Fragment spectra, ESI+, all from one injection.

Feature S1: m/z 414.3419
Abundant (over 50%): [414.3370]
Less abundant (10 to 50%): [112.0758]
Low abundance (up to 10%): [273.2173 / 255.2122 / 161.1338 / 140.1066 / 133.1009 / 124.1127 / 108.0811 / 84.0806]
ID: Best ion formula, uncertain: C27H44NO2+. A better scan would help confirm this. Confidence 0.80. Elutes at 4.5 min.
Possible structures for C27H43NO2 [M+H]+ (probability): CC(C)CCCC(C)C1CCC2C3CC(=O)C4=CC(=NO)CCC4(C)C3CCC12C, p=9% | CC(CN1CCCC(=O)C1)C1CCC2C3CC=C4CC(O)CCC4(C)C3CCC12C, p=9% | CC(C)CCCC(C)C1CCC2C3CC(=O)C4=CNC(=O)CCC4(C)C3CCC12C, p=6% | CC(CC1CCN(C)C1=O)C1CCC2C3CC=C4CC(O)CCC4(C)C3CCC12C, p=4% | CC(CN1CCC(=O)CC1)C1CCC2C3CC=C4CC(O)CCC4(C)C3CCC12C, p=3% | not listed, p=69%
Annotated peaks: m/z 84.0806 C5H10N+ | m/z 108.0811 C7H10N+ | m/z 112.0758 C6H10NO+ | m/z 124.1127 C8H14N+ | m/z 133.1009 C10H13+ | m/z 140.1066 C8H14NO+ | m/z 255.2122 C19H27+ | m/z 273.2173 C19H29O+ | m/z 414.3370 precursor

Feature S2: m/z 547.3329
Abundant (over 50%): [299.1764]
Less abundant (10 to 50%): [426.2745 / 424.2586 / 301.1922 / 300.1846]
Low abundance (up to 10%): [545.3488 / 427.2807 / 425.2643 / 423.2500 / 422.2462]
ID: C32H43N4O4+; most likely C32H42N4O4 as [M+H]+. No structure assigned. Confidence 0.72. Elutes at 4.5 min.
Annotated peaks: m/z 423.2500 C27H35O4+

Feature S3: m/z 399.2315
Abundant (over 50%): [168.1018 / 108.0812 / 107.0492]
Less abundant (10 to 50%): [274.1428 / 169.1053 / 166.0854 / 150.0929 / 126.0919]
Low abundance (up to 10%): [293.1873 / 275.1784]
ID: C23H31N2O4+; most likely C23H30N2O4 as [M+H]+. No structure assigned. A better scan would help confirm this. Confidence 0.79. Elutes at 4.6 min.
Annotated peaks: m/z 107.0492 C7H7O+ | m/z 108.0812 C7H10N+ | m/z 126.0919 C7H12NO+ | m/z 166.0854 C9H12NO2+ | m/z 168.1018 C9H14NO2+ | m/z 274.1428 C16H20NO3+ | m/z 275.1784 C21H23+

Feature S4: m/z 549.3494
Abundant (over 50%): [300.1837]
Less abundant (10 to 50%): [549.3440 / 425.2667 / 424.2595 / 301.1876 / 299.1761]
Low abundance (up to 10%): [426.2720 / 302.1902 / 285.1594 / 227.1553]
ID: C32H45N4O4+; most likely C32H44N4O4 as [M+H]+. No structure assigned. Class: Tetrapyrroles and derivatives. A better scan would help confirm this. Confidence 0.87. Elutes at 4.6 min.
Annotated peaks: m/z 425.2667 C27H37O4+ | m/z 549.3440 precursor

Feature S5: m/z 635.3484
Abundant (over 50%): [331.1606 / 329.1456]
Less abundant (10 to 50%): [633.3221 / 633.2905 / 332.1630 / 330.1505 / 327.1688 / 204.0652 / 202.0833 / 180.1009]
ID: Best ion formula, uncertain: C33H48N4NaO7+. This ion alone may not settle the call. Confidence 0.52. Elutes at 4.6 min.
Annotated peaks: m/z 180.1009 C10H14NO2+ | m/z 204.0652 C11H10NO3+

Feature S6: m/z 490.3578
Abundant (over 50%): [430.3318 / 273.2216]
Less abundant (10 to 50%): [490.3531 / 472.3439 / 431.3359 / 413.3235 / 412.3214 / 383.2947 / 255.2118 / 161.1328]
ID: Best ion formula, uncertain: C29H48NO5+. A better scan would help confirm this. Confidence 0.82. Elutes at 4.6 min.
Annotated peaks: m/z 161.1328 C12H17+ | m/z 255.2118 C19H27+ | m/z 273.2216 C19H29O+ | m/z 383.2947 C26H39O2+ | m/z 412.3214 C27H42NO2+ loss of C2H6O3 | m/z 430.3318 C27H44NO3+ loss of C2H4O2 | m/z 472.3439 C29H46NO4+ loss of H2O | m/z 490.3531 precursor

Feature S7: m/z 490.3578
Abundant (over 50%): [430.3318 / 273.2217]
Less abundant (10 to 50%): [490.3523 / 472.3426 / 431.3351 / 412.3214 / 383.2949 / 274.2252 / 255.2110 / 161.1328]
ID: Best ion formula, uncertain: C29H48NO5+. A better scan would help confirm this. Confidence 0.82. Elutes at 4.6 min.
Annotated peaks: m/z 161.1328 C12H17+ | m/z 255.2110 C19H27+ | m/z 273.2217 C19H29O+ | m/z 383.2949 C26H39O2+ | m/z 412.3214 C27H42NO2+ loss of C2H6O3 | m/z 430.3318 C27H44NO3+ loss of C2H4O2 | m/z 472.3426 C29H46NO4+ loss of H2O | m/z 490.3523 precursor

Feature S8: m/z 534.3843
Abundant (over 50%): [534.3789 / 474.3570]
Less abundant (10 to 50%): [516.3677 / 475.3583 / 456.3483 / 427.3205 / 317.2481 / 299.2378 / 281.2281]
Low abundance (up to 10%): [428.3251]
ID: C31H52NO6+; most likely C31H51NO6 as [M+H]+. No structure assigned. Confidence 0.73. Elutes at 4.7 min.
Annotated peaks: m/z 281.2281 C21H29+ | m/z 299.2378 C21H31O+ | m/z 317.2481 C21H33O2+ | m/z 427.3205 C28H43O3+ | m/z 456.3483 C29H46NO3+ loss of C2H6O3 | m/z 474.3570 C29H48NO4+ loss of C2H4O2 | m/z 516.3677 C31H50NO5+ loss of H2O | m/z 534.3789 precursor

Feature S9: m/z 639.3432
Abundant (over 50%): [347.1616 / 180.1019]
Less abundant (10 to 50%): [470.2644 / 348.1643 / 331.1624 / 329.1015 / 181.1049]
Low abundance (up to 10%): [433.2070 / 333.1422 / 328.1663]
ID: C34H47N4O8+; most likely C34H46N4O8 as [M+H]+. No structure assigned. A better scan would help confirm this. Confidence 0.72. Elutes at 4.7 min.
Annotated peaks: m/z 180.1019 C10H14NO2+

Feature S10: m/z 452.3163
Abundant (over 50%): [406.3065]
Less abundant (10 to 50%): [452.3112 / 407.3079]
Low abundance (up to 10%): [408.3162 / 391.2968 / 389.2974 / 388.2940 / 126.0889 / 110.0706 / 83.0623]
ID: Best ion formula, uncertain: C24H42N3O5+. A better scan would help confirm this. Confidence 0.73. Elutes at 4.7 min.
Possible structures for C24H41N3O5 [M+H]+ (probability): O=C(O)CCCCCCCCCCCCCCCCC(=O)NC(Cc1cnc[nH]1)C(=O)O (in silico), p=7% | O=C(CCCCCCCC1OC1CCCCCCCCO)NC(Cc1cnc[nH]1)C(=O)O (in silico), p=3% | not listed, p=90%
Annotated peaks: m/z 110.0706 C5H8N3+ | m/z 388.2940 C23H38N3O2+ loss of CH2O2 + H2O | m/z 391.2968 C23H39N2O3+ loss of CH3NO2 | m/z 406.3065 C23H40N3O3+ loss of CH2O2 | m/z 408.3162 C23H42N3O3+ loss of CO2 | m/z 452.3112 precursor

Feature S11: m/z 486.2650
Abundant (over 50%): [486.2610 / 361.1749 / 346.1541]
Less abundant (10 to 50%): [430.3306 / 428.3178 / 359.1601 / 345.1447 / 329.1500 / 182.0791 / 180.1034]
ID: C26H36N3O6+; most likely C26H35N3O6 as [M+H]+. No structure assigned. A better scan would help confirm this. Confidence 0.71. Elutes at 4.8 min.
Annotated peaks: m/z 182.0791 C9H12NO3+ | m/z 486.2610 precursor

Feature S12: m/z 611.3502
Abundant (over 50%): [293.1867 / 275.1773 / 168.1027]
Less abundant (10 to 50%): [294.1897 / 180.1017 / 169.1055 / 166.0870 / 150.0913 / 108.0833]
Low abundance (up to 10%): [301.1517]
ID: C33H47N4O7+; most likely C33H46N4O7 as [M+H]+. No structure assigned. Confidence 0.83. Elutes at 4.8 min.
Annotated peaks: m/z 150.0913 C9H12NO+ | m/z 166.0870 C9H12NO2+ | m/z 168.1027 C9H14NO2+ | m/z 180.1017 C10H14NO2+ | m/z 275.1773 C21H23+

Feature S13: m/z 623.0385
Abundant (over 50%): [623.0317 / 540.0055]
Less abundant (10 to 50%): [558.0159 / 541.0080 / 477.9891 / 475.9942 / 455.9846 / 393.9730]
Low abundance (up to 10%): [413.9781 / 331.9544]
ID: Likely inorganic or metal-containing ion. A better scan would help confirm this. Confidence 0.76. Elutes at 4.8 min.

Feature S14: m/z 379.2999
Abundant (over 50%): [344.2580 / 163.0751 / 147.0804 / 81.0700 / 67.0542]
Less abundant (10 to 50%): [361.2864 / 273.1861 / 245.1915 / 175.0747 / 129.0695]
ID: Best ion formula, uncertain: C22H39N2O3+. Confidence 0.74. Elutes at 4.8 min.
Annotated peaks: m/z 67.0542 C5H7+ | m/z 81.0700 C6H9+ | m/z 129.0695 C10H9+ | m/z 147.0804 C10H11O+ | m/z 163.0751 C10H11O2+ | m/z 175.0747 C11H11O2+ | m/z 245.1915 C17H25O+ | m/z 344.2580 C22H34NO2+ loss of H2O + NH3 | m/z 361.2864 C22H37N2O2+ loss of H2O

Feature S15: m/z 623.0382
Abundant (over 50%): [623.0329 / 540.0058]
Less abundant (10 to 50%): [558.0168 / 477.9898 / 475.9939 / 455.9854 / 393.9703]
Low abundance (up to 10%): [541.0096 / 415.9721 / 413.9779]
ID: Likely inorganic or metal-containing ion. A better scan would help confirm this. Confidence 0.78. Elutes at 4.8 min.

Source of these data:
Source: Homo sapiens
Mass spectrometer: maXis
Preparation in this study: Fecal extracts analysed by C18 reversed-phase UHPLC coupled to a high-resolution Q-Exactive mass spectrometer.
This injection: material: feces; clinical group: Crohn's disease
Dataset: IBD Severity Part 2 Human Samples
Tags: Human, IBD, Fecal, Serum
MassIVE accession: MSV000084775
